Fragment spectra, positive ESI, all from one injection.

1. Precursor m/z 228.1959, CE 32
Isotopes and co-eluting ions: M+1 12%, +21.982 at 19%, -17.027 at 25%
[168.9254, 100]
[95.0857, 99] [C7H11+]
[203.9385, 96]
[175.1484, 81] [C13H19+ (2 H2O + NH3 lost)]
[109.1016, 73] [C8H13+]
[185.9283, 59]
[186.9358, 53]
[193.1590, 49] [C13H21O+ (H2O + NH3 lost)]
[83.0857, 44] [C6H11+]
[81.0700, 38] [C6H9+]
[67.0542, 25] [C5H7+]
[97.1014, 24] [C7H13+]
[213.9584, 24]
[133.1018, 22] [C10H13+ (C3H13NO2 lost)]
[228.1931, 19]
[119.0863, 17] [C9H11+]
[211.1676, 16]
[151.1484, 15] [C11H19+ (C2H7NO2 lost)]
[69.0698, 15] [C5H9+]
[183.9122, 14]
[93.0696, 14] [C7H9+]
[167.9171, 14]
[137.0960, 13]
[55.0545, 12] [C4H7+]
[111.0806, 12] [C7H11O+]
[182.9403, 12]
[147.1168, 12] [C11H15+ (C2H11NO2 lost)]
[99.0799, 10] [C6H11O+]
Best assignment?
The ion is C13H26NO2+. Retention 795 s.

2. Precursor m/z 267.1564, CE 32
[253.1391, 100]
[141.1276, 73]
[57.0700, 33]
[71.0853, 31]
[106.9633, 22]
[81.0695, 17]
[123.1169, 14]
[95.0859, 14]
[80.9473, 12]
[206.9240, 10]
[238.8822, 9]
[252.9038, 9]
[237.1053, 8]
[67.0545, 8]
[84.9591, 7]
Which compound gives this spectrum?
By mass alone: 141.1276 C9H17O+, 123.1169 C9H15+, 95.0859 C7H11+, 81.0695 C6H9+, 71.0853 C5H11+, 67.0545 C5H7+, 57.0700 C4H9+. No confident formula. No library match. The spectrum may be mixed. Retention 795 s.

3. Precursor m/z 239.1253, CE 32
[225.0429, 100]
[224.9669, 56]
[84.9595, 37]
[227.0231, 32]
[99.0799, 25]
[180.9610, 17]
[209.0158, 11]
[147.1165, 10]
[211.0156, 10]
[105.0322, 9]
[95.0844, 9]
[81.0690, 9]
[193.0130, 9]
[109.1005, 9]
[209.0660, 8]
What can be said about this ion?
Likely metal adduct ion. The spectrum may be mixed. Retention 796 s.

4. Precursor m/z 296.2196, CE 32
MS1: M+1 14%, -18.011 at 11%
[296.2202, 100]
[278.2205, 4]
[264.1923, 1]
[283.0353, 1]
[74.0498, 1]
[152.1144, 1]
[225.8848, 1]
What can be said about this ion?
Likely inorganic or metal-containing ion. This scan alone may not settle the call. Retention 796 s.

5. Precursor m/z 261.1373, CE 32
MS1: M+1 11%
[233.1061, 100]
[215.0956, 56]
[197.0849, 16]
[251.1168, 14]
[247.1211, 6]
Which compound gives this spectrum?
Likely metal adduct ion. Retention 797 s.

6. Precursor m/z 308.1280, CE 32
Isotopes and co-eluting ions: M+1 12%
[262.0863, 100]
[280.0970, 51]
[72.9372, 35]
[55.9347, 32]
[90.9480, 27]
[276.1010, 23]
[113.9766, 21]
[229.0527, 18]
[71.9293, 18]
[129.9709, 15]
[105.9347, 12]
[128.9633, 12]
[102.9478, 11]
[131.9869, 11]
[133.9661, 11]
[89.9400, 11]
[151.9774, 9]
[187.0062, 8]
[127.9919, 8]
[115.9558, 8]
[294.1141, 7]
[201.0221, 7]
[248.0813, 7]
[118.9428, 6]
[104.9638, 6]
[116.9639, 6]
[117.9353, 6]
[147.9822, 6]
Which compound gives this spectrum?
Likely iron adduct ion: FeC12H28O5+. Retention 797 s.

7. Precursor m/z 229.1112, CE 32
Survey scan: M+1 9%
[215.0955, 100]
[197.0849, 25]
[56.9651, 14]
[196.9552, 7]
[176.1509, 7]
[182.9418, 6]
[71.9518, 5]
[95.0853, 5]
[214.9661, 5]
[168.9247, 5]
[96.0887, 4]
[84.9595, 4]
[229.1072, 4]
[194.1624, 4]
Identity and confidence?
Losses from the precursor: CH4O to 197.0849. By mass alone: 95.0853 C7H11+. No confident formula. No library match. Retention 797 s.

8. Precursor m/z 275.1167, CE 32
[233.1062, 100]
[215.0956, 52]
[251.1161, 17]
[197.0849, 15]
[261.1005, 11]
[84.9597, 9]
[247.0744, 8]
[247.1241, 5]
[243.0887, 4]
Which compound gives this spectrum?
Losses from the precursor: C2H2O to 233.1062, C2H4O2 to 215.0956. No confident formula. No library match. The spectrum may be mixed. Retention 797 s.

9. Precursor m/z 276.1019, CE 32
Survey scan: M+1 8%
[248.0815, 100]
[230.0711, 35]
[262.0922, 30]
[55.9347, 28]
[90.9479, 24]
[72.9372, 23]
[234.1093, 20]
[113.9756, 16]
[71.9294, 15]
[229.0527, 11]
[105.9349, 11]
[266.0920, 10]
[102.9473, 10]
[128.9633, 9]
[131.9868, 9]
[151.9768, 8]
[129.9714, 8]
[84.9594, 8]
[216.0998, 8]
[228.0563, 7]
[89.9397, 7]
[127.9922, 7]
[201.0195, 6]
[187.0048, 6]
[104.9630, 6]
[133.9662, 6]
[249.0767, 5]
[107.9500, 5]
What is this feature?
Likely iron adduct ion: FeC11H24O4+. Retention 797 s.

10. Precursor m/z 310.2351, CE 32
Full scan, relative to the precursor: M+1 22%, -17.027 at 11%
[278.2091, 100] [C15H29NNaO2+ (CH4O lost)]
[310.2352, 75] [precursor]
Identity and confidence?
[M+Na]+ of C16H33NO3; a weak lead is Lauryl diethanolamide, CCCCCCCCCCCC(=O)N(CCO)CCO or something close to it. Another ion of the same compound would help confirm this. Retention 797 s.

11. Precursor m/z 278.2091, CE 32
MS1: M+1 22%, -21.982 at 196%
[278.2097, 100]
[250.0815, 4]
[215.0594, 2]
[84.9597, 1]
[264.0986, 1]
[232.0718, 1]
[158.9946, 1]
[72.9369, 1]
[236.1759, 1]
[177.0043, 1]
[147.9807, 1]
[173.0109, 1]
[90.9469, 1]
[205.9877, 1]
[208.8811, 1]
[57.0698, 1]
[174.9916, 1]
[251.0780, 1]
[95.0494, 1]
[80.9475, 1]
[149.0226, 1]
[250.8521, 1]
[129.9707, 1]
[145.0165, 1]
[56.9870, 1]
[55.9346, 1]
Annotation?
The ion is C15H29NNaO2+. Another ion of the same compound would help confirm this. Retention 798 s.

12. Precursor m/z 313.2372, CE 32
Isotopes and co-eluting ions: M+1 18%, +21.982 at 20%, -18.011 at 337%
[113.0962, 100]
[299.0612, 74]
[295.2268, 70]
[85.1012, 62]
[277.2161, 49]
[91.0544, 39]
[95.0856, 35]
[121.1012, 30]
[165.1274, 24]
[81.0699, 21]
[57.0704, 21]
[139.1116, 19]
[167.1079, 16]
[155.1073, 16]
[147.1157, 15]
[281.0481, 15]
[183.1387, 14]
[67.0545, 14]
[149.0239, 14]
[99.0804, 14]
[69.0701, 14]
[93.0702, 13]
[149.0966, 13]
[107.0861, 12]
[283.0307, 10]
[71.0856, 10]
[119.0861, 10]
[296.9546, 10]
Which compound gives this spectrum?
Losses from the precursor: H2O to 295.2268, 2 H2O to 277.2161. By mass alone: 165.1274 C11H17O+, 155.1073 C9H15O2+, 139.1116 C9H15O+, 121.1012 C9H13+, 113.0962 C7H13O+, 107.0861 C8H11+, 99.0804 C6H11O+, 95.0856 C7H11+, 93.0702 C7H9+, 91.0544 C7H7+, 85.1012 C6H13+, 81.0699 C6H9+, 71.0856 C5H11+, 69.0701 C5H9+, 67.0545 C5H7+, 57.0704 C4H9+. No confident formula. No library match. Retention 798 s.

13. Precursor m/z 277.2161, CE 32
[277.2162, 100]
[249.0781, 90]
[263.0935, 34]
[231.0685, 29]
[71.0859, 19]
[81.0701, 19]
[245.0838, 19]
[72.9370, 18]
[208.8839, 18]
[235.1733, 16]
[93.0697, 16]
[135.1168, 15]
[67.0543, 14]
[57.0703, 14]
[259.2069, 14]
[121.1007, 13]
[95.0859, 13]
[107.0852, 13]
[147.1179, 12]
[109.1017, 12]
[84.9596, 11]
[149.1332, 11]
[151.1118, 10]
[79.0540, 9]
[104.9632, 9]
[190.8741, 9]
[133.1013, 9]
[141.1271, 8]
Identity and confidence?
The ion is C18H29O2+. The spectrum may be mixed. Retention 798 s.

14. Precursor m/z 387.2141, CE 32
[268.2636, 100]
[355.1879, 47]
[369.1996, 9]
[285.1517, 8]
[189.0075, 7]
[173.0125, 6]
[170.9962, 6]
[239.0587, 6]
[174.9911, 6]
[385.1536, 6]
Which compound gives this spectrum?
The ion is C21H32NaO5+. This scan alone may not settle the call. The spectrum may be mixed. Retention 799 s.

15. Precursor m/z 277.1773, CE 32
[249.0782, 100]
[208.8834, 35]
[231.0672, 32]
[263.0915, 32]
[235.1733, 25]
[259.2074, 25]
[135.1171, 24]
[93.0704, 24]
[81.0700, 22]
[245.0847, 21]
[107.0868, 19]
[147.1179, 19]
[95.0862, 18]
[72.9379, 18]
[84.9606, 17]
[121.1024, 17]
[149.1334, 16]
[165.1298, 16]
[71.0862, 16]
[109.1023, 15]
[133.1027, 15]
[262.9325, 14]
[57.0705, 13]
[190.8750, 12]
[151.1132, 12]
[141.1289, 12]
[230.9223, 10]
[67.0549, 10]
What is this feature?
Tentative composition C15H26NaO3+. Another ion of the same compound would help confirm this. The spectrum may be mixed. Retention 799 s.

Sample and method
MS platform: Thermo Q Exactive HF-X Orbitrap
Preparation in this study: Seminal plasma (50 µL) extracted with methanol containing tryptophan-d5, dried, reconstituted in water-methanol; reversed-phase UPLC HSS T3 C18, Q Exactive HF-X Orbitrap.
Run type: pooled QC
Sample: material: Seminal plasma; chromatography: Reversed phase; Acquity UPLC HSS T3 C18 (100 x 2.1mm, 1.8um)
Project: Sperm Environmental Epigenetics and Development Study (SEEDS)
